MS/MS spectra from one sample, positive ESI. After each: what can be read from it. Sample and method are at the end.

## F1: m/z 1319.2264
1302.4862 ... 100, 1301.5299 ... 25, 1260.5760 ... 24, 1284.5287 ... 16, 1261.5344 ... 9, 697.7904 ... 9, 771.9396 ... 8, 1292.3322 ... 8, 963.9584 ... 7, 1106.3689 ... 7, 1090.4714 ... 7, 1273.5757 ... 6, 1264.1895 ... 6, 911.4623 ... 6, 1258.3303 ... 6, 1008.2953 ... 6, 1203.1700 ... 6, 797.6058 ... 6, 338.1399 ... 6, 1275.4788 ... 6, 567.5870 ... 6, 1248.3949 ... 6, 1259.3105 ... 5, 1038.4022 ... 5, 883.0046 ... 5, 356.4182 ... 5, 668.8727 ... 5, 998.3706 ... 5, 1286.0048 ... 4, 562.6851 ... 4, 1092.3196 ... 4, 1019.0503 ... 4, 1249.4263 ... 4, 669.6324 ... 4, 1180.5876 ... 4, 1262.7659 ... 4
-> Best ion formula, uncertain: C90H160NO4+. This ion alone may not settle the call. Much of the strong signal is not assigned to this ion. tR 72.8 min.

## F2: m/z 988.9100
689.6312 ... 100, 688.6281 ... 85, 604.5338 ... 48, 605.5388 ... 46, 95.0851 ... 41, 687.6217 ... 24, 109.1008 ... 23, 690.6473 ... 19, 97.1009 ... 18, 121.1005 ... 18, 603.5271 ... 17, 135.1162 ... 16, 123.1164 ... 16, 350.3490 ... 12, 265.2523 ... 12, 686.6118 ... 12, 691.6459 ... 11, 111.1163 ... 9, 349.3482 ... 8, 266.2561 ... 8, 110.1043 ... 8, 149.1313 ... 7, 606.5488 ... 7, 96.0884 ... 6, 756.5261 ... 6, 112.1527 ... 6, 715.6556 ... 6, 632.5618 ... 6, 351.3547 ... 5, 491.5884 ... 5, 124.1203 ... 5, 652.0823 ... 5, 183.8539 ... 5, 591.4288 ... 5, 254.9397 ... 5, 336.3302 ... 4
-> Best ion formula, uncertain: C63H120NO6+. The selected precursor is its M+2 isotope peak. tR 72.8 min.

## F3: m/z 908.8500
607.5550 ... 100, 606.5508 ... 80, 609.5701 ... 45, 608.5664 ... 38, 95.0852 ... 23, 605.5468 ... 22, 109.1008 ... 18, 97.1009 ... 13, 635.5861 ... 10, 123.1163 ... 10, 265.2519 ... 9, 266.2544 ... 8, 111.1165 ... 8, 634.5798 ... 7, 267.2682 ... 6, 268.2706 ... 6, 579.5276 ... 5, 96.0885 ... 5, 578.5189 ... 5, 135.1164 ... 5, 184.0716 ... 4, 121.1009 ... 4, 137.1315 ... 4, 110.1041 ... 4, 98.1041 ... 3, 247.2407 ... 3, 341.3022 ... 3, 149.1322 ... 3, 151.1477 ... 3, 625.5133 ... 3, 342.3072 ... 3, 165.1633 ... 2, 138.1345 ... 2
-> Ion formula C57H112NO6+; adduct and structure open. The selected precursor is its M+2 isotope peak. tR 72.4 min.

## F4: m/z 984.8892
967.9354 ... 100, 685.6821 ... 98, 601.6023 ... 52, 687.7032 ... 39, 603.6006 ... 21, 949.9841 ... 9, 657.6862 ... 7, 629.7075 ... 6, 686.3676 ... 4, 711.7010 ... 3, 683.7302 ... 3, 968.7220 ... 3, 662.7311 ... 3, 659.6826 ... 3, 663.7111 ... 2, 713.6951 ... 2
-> Ion formula C63H118NO6+; adduct and structure open. A better scan would help confirm this. tR 72.1 min.

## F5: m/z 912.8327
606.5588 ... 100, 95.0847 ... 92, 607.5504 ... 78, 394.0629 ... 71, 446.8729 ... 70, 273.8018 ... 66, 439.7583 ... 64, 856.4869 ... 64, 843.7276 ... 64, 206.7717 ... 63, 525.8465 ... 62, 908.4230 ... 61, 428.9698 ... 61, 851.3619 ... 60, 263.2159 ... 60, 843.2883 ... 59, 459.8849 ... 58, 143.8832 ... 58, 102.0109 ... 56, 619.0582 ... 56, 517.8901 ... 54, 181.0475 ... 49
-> Best ion formula, uncertain: C59H110NO5+. tR 71.8 min.

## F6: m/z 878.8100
605.6188 ... 100 C41H81O2+, 579.6104 ... 89, 577.6146 ... 88, 578.6102 ... 36, 604.6079 ... 20, 861.8962 ... 17, 603.6742 ... 5, 597.5620 ... 5, 580.5821 ... 4, 606.6927 ... 4, 576.6302 ... 4, 860.8706 ... 3, 581.5553 ... 3, 607.7004 ... 3, 623.5797 ... 2
-> Ion formula C55H108NO6+; adduct and structure open. Likely class: Glycerolipids. A better scan would help confirm this. tR 72.7 min.

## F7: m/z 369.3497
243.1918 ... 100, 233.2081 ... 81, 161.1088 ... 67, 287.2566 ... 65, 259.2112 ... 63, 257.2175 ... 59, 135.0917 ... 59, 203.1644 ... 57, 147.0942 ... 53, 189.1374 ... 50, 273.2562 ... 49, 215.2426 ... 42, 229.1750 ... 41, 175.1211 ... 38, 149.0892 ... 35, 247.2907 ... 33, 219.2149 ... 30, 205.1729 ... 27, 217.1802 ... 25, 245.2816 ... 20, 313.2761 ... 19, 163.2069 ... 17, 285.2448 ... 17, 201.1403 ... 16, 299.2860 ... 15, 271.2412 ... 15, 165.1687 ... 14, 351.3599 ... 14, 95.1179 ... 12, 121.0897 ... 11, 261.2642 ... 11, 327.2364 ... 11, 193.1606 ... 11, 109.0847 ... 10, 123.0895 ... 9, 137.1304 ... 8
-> Ion formula C27H45+; adduct and structure open. A better scan would help confirm this. Much of the strong signal is not assigned to this ion. tR 72.3 min.

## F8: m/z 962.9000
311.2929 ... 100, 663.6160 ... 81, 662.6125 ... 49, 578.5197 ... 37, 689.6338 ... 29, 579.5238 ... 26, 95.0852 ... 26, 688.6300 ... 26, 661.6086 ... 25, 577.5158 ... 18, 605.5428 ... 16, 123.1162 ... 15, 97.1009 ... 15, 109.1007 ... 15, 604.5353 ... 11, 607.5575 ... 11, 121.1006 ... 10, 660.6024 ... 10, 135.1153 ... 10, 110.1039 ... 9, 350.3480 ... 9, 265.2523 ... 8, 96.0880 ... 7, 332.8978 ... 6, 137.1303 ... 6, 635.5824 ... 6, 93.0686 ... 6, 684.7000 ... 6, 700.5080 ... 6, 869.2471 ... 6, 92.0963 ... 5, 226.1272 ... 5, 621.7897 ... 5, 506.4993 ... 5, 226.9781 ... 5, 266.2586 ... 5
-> Best ion formula, uncertain: C61H118NO6+. Likely class: Glycerolipids. The selected precursor is its M+2 isotope peak. tR 72.8 min.

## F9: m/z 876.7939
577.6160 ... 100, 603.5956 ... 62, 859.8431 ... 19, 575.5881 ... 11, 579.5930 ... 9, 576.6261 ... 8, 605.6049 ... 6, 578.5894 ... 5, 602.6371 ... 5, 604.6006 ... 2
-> Ion formula C55H106NO6+; adduct and structure open. Likely class: Glycerolipids. A better scan would help confirm this. tR 72.7 min.

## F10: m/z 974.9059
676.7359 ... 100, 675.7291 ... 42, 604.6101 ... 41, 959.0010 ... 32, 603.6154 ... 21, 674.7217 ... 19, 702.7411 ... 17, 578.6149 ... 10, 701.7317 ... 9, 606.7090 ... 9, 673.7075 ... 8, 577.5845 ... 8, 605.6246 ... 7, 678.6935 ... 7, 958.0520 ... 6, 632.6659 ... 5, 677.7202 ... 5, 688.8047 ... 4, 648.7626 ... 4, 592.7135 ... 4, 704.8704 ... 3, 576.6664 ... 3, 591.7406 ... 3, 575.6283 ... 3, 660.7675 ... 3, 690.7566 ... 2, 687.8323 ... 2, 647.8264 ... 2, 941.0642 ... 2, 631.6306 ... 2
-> Ion formula C62H120NO6+; adduct and structure open. A better scan would help confirm this. tR 73.1 min.

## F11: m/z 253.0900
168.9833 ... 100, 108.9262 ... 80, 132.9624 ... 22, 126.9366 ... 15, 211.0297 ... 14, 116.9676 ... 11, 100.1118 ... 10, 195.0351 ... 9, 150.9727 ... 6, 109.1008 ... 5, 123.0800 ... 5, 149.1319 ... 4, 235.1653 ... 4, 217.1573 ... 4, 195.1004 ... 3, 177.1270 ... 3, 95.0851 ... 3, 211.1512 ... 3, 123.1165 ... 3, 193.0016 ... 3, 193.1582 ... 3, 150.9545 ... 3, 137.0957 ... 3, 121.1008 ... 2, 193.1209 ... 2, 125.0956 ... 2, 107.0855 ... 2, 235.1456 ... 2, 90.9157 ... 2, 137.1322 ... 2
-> Fragments with one fitting formula: 109.1008 C8H13+. tR 73.1 min.

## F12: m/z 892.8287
591.6901 ... 100, 593.6414 ... 97, 619.6582 ... 88, 605.6583 ... 81 C42H85O+, 577.6523 ... 76, 875.8851 ... 14, 579.6592 ... 11, 594.4476 ... 4, 578.4786 ... 3, 565.6520 ... 3, 607.6722 ... 2
-> Best ion formula, uncertain: C56H110NO6+. A better scan would help confirm this. tR 71.7 min.

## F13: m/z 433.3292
149.0225 ... 100 C8H5O3+, 98.9838 ... 81, 210.9490 ... 12, 208.9519 ... 10, 123.1163 ... 3, 95.0853 ... 2
-> Best ion formula, uncertain: C27H45O4+. tR 72.2 min.
Chance of each structure for C27H44O4 [M+H]+: 0.16 2-O-decyl 1-O-nonyl benzene-1,2-dicarboxylate, CCCCCCCCCCOC(=O)c1ccccc1C(=O)OCCCCCCCCC; 0.84 other

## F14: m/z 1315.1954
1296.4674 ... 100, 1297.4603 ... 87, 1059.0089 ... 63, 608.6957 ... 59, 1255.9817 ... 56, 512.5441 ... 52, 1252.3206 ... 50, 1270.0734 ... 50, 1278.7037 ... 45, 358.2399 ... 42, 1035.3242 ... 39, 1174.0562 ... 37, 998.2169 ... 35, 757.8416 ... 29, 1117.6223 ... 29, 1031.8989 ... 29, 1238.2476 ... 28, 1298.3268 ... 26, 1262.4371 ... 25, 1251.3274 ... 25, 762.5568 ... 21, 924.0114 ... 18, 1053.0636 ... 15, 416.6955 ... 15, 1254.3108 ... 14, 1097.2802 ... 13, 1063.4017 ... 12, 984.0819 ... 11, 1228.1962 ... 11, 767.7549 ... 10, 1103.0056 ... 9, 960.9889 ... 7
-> Best ion formula, uncertain: C90H156NO4+. This ion alone may not settle the call. tR 71.9 min.

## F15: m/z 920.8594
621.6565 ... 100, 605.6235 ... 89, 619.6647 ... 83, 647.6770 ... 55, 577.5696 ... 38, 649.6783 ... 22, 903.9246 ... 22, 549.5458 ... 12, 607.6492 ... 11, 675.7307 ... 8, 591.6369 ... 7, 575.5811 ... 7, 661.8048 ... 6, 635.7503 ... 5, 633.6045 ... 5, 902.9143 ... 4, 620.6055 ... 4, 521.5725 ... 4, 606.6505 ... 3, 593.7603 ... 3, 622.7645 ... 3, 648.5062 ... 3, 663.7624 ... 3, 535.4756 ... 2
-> Best ion formula, uncertain: C58H114NO6+. tR 72.7 min.

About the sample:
Organism or sample type: Mus musculus
MS platform: LTQ Orbitrap Velos
Run details: material: lung; method: lipidomics LC-MS/MS positive mode, LTQ Orbitrap Velos; time: 1 days; treatment: mock infection (PBS)
Data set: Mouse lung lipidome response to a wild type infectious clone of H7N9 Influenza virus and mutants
Tags: omics, lipidomics, H7N9
